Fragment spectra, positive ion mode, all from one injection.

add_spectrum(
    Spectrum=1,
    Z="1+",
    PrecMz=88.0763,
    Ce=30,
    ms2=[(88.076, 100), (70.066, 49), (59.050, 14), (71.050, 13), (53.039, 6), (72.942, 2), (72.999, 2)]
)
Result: Likely formula C4H9NO ([M+H]+, ion C4H10NO+). Estimated probability 0.87. It comes off at 1056 s.
Possible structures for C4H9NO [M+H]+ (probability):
3-aminobut-3-en-2-ol, C=C(N)C(C)O, p=12%
1-aminobut-3-en-1-ol, C=CCC(N)O, p=4%
2-methylazetidin-2-ol, CC1(O)CCN1, p=4%
none of these, p=80%
Peak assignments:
88.076 precursor
71.050 C4H7O+ loss of NH3
70.066 C4H8N+ loss of H2O
59.050 C3H7O+ loss of CH3N
53.039 C4H5+ loss of H2O + NH3

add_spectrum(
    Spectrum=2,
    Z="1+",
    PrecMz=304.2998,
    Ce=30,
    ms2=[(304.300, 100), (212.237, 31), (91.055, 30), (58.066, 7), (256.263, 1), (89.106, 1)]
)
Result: [M]+ of C21H38N; a weak lead is Benzododecinium, CCCCCCCCCCCC[N+](C)(C)Cc1ccccc1 or something close to it. Class: Benzene and substituted derivatives. Estimated probability 0.53. It comes off at 1055 s.
Possible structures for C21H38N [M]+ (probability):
Benzododecinium, CCCCCCCCCCCC[N+](C)(C)Cc1ccccc1, p=53%
none of these, p=47%
Peak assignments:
304.300 precursor
212.237 C14H30N+ loss of C7H8
91.055 C7H7+
58.066 C3H8N+

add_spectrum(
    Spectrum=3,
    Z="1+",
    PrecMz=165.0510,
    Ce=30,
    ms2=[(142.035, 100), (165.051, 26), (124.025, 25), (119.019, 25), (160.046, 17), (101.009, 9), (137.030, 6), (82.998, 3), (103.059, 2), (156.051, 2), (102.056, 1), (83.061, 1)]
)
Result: Likely magnesium adduct ion: MgC6H9N2O2+. Estimated probability 0.94. It comes off at 1057 s.

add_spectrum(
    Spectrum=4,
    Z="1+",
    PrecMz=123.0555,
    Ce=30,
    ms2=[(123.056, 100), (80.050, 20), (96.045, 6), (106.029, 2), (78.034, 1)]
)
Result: Tentatively Nicotinamide, NC(=O)c1cccnc1 (C6H6N2O, [M+H]+). Class: Pyridines and derivatives. Estimated probability 0.65. It comes off at 1060 s.
Possible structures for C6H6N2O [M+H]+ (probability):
Nicotinamide, NC(=O)c1cccnc1, p=65%
none of these, p=35%
Peak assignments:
123.056 precursor
106.029 C6H4NO+ loss of NH3
96.045 C5H6NO+ loss of HCN
80.050 C5H6N+ loss of HNCO
78.034 C5H4N+ loss of CH3NO

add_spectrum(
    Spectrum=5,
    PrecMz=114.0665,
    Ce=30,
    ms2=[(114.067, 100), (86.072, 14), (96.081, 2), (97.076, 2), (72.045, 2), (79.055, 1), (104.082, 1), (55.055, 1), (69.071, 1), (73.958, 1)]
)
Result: [M+H]+ of C4H7N3O; a weak lead is Creatinine, CN1CC(=O)NC1=N or something close to it. Class: Carboxylic acids and derivatives. Estimated probability 0.54. It comes off at 1056 s.
Possible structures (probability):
Creatinine, CN1CC(=O)NC1=N as [M+H]+, p=38%
Creatine, CN(CC(=O)O)C(=N)N as [M+H-H2O]+, p=7%
none of these, p=55%
Peak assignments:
114.067 precursor
86.072 C3H8N3+ loss of CO
72.045 C3H6NO+ loss of CH2N2

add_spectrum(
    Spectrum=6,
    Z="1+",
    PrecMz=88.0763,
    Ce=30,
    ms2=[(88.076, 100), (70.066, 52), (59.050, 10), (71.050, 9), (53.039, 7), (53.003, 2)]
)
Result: Likely formula C4H9NO ([M+H]+, ion C4H10NO+). Estimated probability 0.87. It comes off at 1059 s.
Possible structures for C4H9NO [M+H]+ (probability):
3-aminobut-3-en-2-ol, C=C(N)C(C)O, p=12%
1-aminobut-3-en-1-ol, C=CCC(N)O, p=4%
2-methylazetidin-2-ol, CC1(O)CCN1, p=4%
none of these, p=80%
Peak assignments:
88.076 precursor
71.050 C4H7O+ loss of NH3
70.066 C4H8N+ loss of H2O
59.050 C3H7O+ loss of CH3N
53.039 C4H5+ loss of H2O + NH3

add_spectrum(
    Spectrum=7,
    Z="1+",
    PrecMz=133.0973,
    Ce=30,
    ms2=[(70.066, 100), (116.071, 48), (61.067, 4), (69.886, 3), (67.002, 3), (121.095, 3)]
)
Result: Likely Ornithine, NCCCC(N)C(=O)O (C5H12N2O2, [M+H]+). Class: Carboxylic acids and derivatives. Estimated probability 0.82. It comes off at 1058 s.
Possible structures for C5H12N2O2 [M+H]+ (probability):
Ornithine, NCCCC(N)C(=O)O, p=82%
none of these, p=18%
Peak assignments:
116.071 C5H10NO2+ loss of NH3
70.066 C4H8N+ loss of CH5NO2

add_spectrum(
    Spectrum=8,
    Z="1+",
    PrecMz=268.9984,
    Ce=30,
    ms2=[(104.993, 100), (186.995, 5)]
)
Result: Likely salt cluster ion: C6H9O6Na4+. Estimated probability 0.97. It comes off at 1057 s.

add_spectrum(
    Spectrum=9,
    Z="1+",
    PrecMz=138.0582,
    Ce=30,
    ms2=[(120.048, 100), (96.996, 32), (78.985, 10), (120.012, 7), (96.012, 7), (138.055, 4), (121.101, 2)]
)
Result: Mass differences fit H2O to 120.048, C3H9N to 78.985. No formula scored well. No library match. It comes off at 1061 s.

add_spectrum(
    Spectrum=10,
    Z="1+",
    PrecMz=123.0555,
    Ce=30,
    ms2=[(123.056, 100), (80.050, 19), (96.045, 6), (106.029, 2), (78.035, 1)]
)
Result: Tentatively Nicotinamide, NC(=O)c1cccnc1 (C6H6N2O, [M+H]+). Class: Pyridines and derivatives. Estimated probability 0.65. It comes off at 1056 s.
Possible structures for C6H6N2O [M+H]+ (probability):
Nicotinamide, NC(=O)c1cccnc1, p=65%
none of these, p=35%
Peak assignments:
123.056 precursor
106.029 C6H4NO+ loss of NH3
96.045 C5H6NO+ loss of HCN
80.050 C5H6N+ loss of HNCO
78.035 C5H4N+ loss of CH3NO

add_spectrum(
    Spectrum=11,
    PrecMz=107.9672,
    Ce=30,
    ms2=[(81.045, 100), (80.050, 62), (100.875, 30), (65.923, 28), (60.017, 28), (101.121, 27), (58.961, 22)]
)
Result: No formula scored well. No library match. It comes off at 1057 s.

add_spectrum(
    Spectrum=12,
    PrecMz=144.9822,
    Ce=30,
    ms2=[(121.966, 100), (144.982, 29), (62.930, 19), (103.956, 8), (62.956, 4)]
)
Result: Likely inorganic or metal-containing ion. Estimated probability 0.80. It comes off at 1058 s.

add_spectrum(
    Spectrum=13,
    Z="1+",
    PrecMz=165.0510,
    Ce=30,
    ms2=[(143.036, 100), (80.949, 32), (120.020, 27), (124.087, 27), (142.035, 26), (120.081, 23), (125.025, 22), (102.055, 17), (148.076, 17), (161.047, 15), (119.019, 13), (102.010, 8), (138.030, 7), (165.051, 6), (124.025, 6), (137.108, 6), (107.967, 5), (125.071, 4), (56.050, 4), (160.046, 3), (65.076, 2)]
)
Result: Likely magnesium adduct ion: MgC6H9N2O2+. This scan alone may not settle the call. Estimated probability 0.92. It comes off at 1057 s.

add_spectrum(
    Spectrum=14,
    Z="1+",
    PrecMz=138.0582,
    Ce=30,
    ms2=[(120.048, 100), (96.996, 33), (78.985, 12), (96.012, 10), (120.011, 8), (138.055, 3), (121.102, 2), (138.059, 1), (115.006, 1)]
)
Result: Mass differences fit H2O to 120.048, C3H6 to 96.012, C3H9N to 78.985. No formula scored well. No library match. It comes off at 1057 s.

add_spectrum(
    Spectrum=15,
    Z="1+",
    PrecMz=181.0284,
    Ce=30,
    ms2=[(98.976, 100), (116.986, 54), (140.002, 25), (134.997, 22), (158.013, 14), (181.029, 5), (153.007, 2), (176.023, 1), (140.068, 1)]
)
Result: Likely calcium adduct ion: CaC6H9N2O2+. Estimated probability 0.89. It comes off at 1058 s.

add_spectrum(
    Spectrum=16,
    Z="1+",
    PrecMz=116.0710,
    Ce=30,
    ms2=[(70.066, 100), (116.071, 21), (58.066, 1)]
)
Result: Likely Proline, O=C(O)C1CCCN1 or a close isomer (C5H9NO2, [M+H]+). Class: Carboxylic acids and derivatives. Estimated probability 0.84. It comes off at 1055 s.
Possible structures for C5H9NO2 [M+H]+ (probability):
Proline, O=C(O)C1CCCN1, p=49%
none of these, p=51%
Peak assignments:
116.071 precursor
70.066 C4H8N+ loss of CH2O2

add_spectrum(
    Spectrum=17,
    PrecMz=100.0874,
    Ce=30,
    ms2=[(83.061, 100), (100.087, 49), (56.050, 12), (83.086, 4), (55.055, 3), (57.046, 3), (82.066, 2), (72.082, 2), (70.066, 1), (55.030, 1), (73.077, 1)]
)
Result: Mass differences fit NH3 to 83.061. Fragments with one fitting formula: 83.061 C4H7N2+. No formula scored well. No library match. It comes off at 1058 s.

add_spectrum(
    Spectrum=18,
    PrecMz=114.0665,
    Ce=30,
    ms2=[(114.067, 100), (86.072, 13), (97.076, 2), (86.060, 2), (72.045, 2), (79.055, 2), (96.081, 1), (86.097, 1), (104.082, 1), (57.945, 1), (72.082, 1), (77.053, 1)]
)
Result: [M+H]+ of C4H7N3O; a weak lead is Creatinine, CN1CC(=O)NC1=N or something close to it. Class: Carboxylic acids and derivatives. Estimated probability 0.53. It comes off at 1060 s.
Possible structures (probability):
Creatinine, CN1CC(=O)NC1=N as [M+H]+, p=37%
Creatine, CN(CC(=O)O)C(=N)N as [M+H-H2O]+, p=7%
none of these, p=56%
Peak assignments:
114.067 precursor
86.072 C3H8N3+ loss of CO
72.045 C3H6NO+ loss of CH2N2

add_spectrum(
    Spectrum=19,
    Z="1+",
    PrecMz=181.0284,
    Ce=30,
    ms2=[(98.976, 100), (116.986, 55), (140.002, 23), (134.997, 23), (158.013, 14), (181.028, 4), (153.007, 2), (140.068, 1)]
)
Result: Likely calcium adduct ion: CaC6H9N2O2+. Estimated probability 0.89. It comes off at 1054 s.

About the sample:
Source: Mus musculus
Instrument: Thermo Q Exactive HF-X Orbitrap
This injection: genotype: wild type; extract: acetonitrile/methanol/water 4/4/2; treatment: fed (control); material: Liver; method: HILIC positive mode; chromatography: HILIC; Merck ZIC-HILIC (2.1x100 mm, 3.5 μm)
Data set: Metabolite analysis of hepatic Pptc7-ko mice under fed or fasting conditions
